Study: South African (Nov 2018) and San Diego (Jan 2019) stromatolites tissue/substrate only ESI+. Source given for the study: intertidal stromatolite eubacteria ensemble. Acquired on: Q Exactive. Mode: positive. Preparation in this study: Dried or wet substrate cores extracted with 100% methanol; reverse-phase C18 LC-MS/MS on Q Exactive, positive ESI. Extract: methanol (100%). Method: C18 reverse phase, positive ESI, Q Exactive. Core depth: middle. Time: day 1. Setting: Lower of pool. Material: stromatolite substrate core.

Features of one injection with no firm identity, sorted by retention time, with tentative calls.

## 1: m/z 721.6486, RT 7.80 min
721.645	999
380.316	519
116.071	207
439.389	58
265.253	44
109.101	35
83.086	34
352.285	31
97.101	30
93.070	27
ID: Low-mass fragments fit 116.071 C5H10NO2+, 109.101 C8H13+, 97.101 C7H13+, 93.070 C7H9+, 83.086 C6H11+. No confident formula. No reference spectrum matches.

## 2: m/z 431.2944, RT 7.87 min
133.065	999 [C9H9O+]
203.143	431 [C14H19O+]
119.085	249 [C9H11+]
105.070	207 [C8H9+]
157.101	198 [C12H13+]
145.101	181 [C11H13+]
107.086	154 [C8H11+]
93.070	146 [C7H9+]
131.086	143 [C10H11+]
161.096	138 [C11H13O+]
ID: Ion C30H39O2+, likely [M+H]+ of C30H38O2; structure open. (p = 0.79).
Candidates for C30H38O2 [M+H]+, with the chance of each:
  CC(C=O)=CC=CC(C)=CC=CC=C(C)C=CC=C(C)C=CC1=C(C)C(=O)CCC1(C)C (in silico) (14%)
  something else (86%)

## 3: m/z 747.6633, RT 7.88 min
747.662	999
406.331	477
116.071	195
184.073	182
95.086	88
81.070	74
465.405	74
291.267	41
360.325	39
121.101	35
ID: Low-mass fragments fit 121.101 C9H13+, 116.071 C5H10NO2+, 95.086 C7H11+, 81.070 C6H9+. No confident formula. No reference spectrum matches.

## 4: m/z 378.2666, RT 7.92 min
143.016	999 [C6H7O2S+]
115.021	215 [C5H7OS+]
175.042	196 [C7H11O3S+]
195.970	147
263.958	88
89.006	80 [C3H5OS+]
329.213	49 [C18H33O3S+]
193.053	40
244.830	38
288.182	35
ID: [M+NH4]+ of C19H36O4S; probably methyl 3-(3-dodecoxy-3-oxopropyl)sulfanylpropanoate, CCCCCCCCCCCCOC(=O)CCSCCC(=O)OC or a near isomer. Class: Carboxylic acids and derivatives. (p = 0.72).
Candidates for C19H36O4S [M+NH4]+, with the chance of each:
  methyl 3-(3-dodecoxy-3-oxopropyl)sulfanylpropanoate, CCCCCCCCCCCCOC(=O)CCSCCC(=O)OC (72%)
  something else (28%)

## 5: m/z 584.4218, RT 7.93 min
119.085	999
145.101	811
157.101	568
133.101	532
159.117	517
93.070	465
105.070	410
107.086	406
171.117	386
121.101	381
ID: Low-mass fragments fit 171.117 C13H15+, 159.117 C12H15+, 157.101 C12H13+, 145.101 C11H13+, 133.101 C10H13+, 121.101 C9H13+, 119.085 C9H11+, 107.086 C8H11+, 105.070 C8H9+, 93.070 C7H9+. No confident formula. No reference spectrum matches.

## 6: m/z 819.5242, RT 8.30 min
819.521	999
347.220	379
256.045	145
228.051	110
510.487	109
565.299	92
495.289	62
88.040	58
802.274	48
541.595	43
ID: Low-mass fragments fit 88.040 C3H6NO2+. No confident formula. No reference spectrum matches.

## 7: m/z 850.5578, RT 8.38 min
667.491	999
86.097	234 [C5H12N+]
791.489	178
387.249	68
242.248	50 [C15H32NO+]
600.745	46
494.493	41 [C32H64NO2+]
87.026	38
753.269	37
474.349	34
ID: Best ion formula, uncertain: C45H82NNaO10P+.

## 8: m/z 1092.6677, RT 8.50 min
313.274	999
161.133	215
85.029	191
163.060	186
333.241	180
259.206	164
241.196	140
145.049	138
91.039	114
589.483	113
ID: Low-mass fragments fit 161.133 C12H17+, 91.039 C3H7O3+, 85.029 C4H5O2+. No confident formula. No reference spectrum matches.

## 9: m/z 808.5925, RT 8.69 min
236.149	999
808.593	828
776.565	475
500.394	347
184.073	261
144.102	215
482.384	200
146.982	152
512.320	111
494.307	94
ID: Neutral losses: CH4O to 776.565. Low-mass fragments fit 144.102 C7H14NO2+. No confident formula. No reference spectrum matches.

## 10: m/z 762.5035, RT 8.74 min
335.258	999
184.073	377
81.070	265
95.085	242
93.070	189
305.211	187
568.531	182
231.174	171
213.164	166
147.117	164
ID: Low-mass fragments fit 147.117 C11H15+, 95.085 C7H11+, 93.070 C7H9+, 81.070 C6H9+. No confident formula. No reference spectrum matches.

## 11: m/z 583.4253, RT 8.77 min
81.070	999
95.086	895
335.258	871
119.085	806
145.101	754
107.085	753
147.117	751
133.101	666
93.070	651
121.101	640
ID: Low-mass fragments fit 147.117 C11H15+, 145.101 C11H13+, 133.101 C10H13+, 121.101 C9H13+, 119.085 C9H11+, 107.085 C8H11+, 95.086 C7H11+, 93.070 C7H9+, 81.070 C6H9+. No confident formula. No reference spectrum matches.

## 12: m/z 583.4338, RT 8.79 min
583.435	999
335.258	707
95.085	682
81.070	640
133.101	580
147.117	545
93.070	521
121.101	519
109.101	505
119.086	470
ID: Candidate ion formulas, none certain: C37H59O5+, score 0.74; C32H59N2O7+, score 0.18. If C37H59O5+: main product ions: 335.258 C21H35O3+, 147.117 C11H15+, 133.101 C10H13+, 121.101 C9H13+, 119.086 C9H11+, 109.101 C8H13+, 95.085 C7H11+, 93.070 C7H9+, 81.070 C6H9+. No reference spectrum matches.

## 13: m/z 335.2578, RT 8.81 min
335.258	999 [C21H35O3+ (precursor)]
81.070	561 [C6H9+]
95.086	529 [C7H11+]
93.070	379 [C7H9+]
79.054	284 [C6H7+]
109.101	271 [C8H13+]
107.086	229 [C8H11+]
121.101	192 [C9H13+]
91.054	120 [C7H7+]
147.117	102 [C11H15+]
ID: Tentatively the lipid MG 18:3 (C21H36O4, [M+H-H2O]+). (p = 0.69)

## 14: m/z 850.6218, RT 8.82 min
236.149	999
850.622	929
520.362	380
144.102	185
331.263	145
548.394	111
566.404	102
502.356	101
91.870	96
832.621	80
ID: Low-mass fragments fit 144.102 C7H14NO2+. No confident formula. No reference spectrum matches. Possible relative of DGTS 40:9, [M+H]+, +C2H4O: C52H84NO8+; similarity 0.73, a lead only.

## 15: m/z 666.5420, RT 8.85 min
115.087	999 [C5H11N2O+]
666.543	631 [C38H72N3O6+ (precursor)]
116.071	372 [C5H10NO2+]
133.097	238 [C5H13N2O2+]
172.108	104 [C7H14N3O2+]
237.222	98 [C16H29O+]
426.331	96 [C23H44N3O4+]
127.086	68 [C6H11N2O+]
266.249	66 [C17H32NO+]
294.243	54 [C18H32NO2+]
ID: Best ion formula, uncertain: C38H72N3O6+. (p = 0.61)

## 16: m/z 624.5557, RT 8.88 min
606.547	999 [C38H72NO4+]
254.248	955 [C16H32NO+]
236.237	493 [C16H30N+]
272.259	347 [C16H34NO2+]
588.533	235 [C38H70NO3+]
237.221	170 [C16H29O+]
81.070	129 [C6H9+]
95.086	123 [C7H11+]
93.070	103 [C7H9+]
570.524	101 [C38H68NO2+]
ID: Probably Cer 38:2;O4, C38H73NO5, as [M+H]+. (p = 0.83)

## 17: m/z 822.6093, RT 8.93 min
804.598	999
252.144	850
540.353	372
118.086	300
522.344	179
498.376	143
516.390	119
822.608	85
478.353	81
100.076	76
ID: Neutral losses: H2O to 804.598. Low-mass fragments fit 118.086 C5H12NO2+. No confident formula. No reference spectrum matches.

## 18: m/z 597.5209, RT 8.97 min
115.087	999 [C5H11N2O+]
597.520	301 [C35H69N2O5+ (precursor)]
337.284	287 [C20H37N2O2+]
355.296	178 [C20H39N2O3+]
116.071	78 [C5H10NO2+]
338.269	64 [C20H36NO3+]
319.273	61 [C20H35N2O+]
351.301	57 [C21H39N2O2+]
579.509	54 [C35H67N2O4+]
371.372	44
ID: Ion C35H69N2O5+, likely [M+H]+ of C35H68N2O5; structure open. Class: Carboxylic acids and derivatives. (p = 0.96).
Candidates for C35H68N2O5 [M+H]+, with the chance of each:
  CCCCCCCCCCCCC(CC(=O)NC(CCCN)C(=O)O)OC(=O)CCCCCCCCCCCC(C)C (in silico) (7%)
  CC(C)CCCCCCCCCCCC(=O)OC(CCCCCCCCCC(C)C)CC(=O)NC(CCCN)C(=O)O (in silico) (5%)
  something else (88%)

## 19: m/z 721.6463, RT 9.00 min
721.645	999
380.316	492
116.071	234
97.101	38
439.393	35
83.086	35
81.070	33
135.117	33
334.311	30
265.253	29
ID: Low-mass fragments fit 135.117 C10H15+, 116.071 C5H10NO2+, 97.101 C7H13+, 83.086 C6H11+, 81.070 C6H9+. Candidate ion formulas, none certain: C44H85N2O5+, score 0.14. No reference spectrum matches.

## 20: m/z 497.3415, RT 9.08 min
133.065	999 [C9H9O+]
203.143	410 [C14H19O+]
119.086	230 [C9H11+]
157.101	207 [C12H13+]
105.070	167 [C8H9+]
93.070	151 [C7H9+]
131.086	147 [C10H11+]
145.101	141 [C11H13+]
95.086	140 [C7H11+]
209.132	127 [C16H17+]
ID: Tentatively CC(C=O)=CC=CC(C)=CC=CC(C)=CC=CC=C(C)C=CC=C(C)C=CC1=C(C)C(=O)CCC1(C)C or a related isomer (C35H44O2, [M+H]+). Class: Prenol lipids. (p = 0.52).
Candidates, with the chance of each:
  CC(C=O)=CC=CC(C)=CC=CC(C)=CC=CC=C(C)C=CC=C(C)C=CC1=C(C)C(=O)CCC1(C)C as [M+H]+ (26%)
  CC(C=CC=C(C)C=CC(=O)C(C)(C)O)=CC=CC=C(C)C=CC=C(C)C=CC1=C(C)C(=O)CCC1(C)C as [M+H-H2O]+ (5%)
  CC(=O)C=CC=CC(C)=CC=CC(C)=CC=CC=C(C)C=CC=C(C)C=CC1=C(C)C(=O)CCC1(C)C as [M+H]+ (in silico) (5%)
  something else (64%)

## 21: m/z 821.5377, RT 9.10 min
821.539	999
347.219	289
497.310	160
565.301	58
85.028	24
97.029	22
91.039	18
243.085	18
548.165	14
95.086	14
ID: Low-mass fragments fit 97.029 C5H5O2+, 91.039 C3H7O3+, 85.028 C4H5O2+. No confident formula. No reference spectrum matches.

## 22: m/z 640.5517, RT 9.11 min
622.540	999 [C38H72NO5+]
604.531	667 [C38H70NO4+]
254.248	489 [C16H32NO+]
323.294	351 [C21H39O2+]
95.085	284 [C7H11+]
236.238	284 [C16H30N+]
272.257	237 [C16H34NO2+]
109.101	189 [C8H13+]
237.221	180 [C16H29O+]
81.070	142 [C6H9+]
ID: Tentatively the lipid Cer 38:2;O5 (C38H73NO6, [M+H]+). (p = 0.58)

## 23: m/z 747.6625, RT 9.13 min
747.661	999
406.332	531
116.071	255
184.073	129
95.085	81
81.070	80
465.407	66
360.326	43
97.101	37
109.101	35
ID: Low-mass fragments fit 116.071 C5H10NO2+, 109.101 C8H13+, 97.101 C7H13+, 95.085 C7H11+, 81.070 C6H9+. Candidate ion formulas, none certain: C46H87N2O5+, score 0.15. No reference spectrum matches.

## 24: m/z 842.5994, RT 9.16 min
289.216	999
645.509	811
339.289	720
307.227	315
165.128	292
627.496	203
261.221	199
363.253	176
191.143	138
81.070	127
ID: Low-mass fragments fit 81.070 C6H9+. No confident formula. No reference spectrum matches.

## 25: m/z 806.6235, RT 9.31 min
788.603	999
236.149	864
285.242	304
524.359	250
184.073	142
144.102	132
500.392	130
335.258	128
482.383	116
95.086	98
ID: Low-mass fragments fit 95.086 C7H11+. No confident formula. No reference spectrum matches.

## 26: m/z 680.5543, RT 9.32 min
115.087	999 [C5H11N2O+]
680.554	559 [C39H74N3O6+ (precursor)]
116.071	346 [C5H10NO2+]
133.097	214 [C5H13N2O2+]
440.348	131 [C24H46N3O4+]
172.108	128 [C7H14N3O2+]
280.264	45 [C18H34NO+]
355.296	43 [C20H39N2O3+]
308.257	38
95.085	36
ID: Best ion formula, uncertain: C39H74N3O6+. (p = 0.58)

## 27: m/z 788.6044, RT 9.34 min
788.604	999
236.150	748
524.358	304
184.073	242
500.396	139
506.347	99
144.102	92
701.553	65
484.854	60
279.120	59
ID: Best ion formula, uncertain: C44H85NO8P+. The selected precursor is its M+2 isotope peak. (p = 0.61)

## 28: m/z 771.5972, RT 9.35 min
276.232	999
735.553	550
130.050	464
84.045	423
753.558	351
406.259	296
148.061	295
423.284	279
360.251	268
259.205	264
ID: Low-mass fragments fit 130.050 C5H8NO3+, 84.045 C4H6NO+. No confident formula. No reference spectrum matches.

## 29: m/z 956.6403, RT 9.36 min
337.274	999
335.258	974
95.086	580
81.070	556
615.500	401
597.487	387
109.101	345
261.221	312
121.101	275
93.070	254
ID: Low-mass fragments fit 121.101 C9H13+, 109.101 C8H13+, 95.086 C7H11+, 93.070 C7H9+, 81.070 C6H9+. No confident formula. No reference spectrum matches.

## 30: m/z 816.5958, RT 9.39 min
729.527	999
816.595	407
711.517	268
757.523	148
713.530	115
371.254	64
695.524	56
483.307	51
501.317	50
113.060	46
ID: Neutral losses: C3H9N to 757.523. No confident formula. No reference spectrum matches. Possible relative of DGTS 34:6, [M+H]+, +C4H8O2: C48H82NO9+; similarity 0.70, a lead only.

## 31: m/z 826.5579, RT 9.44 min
739.490	999
826.559	285 [C50H77NNaO7+ (precursor)]
437.266	220 [C26H38NaO4+]
752.517	109
91.869	80
113.059	79 [C6H9O2+]
85.029	74 [C4H5O2+]
775.915	59
781.151	56
698.032	56
ID: Best ion formula, uncertain: C50H77NNaO7+.

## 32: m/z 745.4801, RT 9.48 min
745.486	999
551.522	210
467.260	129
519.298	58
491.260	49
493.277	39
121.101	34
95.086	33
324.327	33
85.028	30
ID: Low-mass fragments fit 121.101 C9H13+, 95.086 C7H11+, 85.028 C4H5O2+. No confident formula. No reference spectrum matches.

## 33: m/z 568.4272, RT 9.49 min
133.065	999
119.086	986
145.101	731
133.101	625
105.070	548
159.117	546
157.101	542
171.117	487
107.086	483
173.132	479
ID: Low-mass fragments fit 173.132 C13H17+, 171.117 C13H15+, 159.117 C12H15+, 157.101 C12H13+, 145.101 C11H13+, 133.101 C10H13+, 119.086 C9H11+, 107.086 C8H11+, 105.070 C8H9+. Candidate ion formulas, none certain: C36H59NO2P+, score 0.09. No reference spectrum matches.

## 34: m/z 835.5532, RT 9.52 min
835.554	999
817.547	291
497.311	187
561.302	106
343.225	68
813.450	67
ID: Best ion formula, uncertain: C52H76NaO7+. Another ion of the same compound would help confirm this.
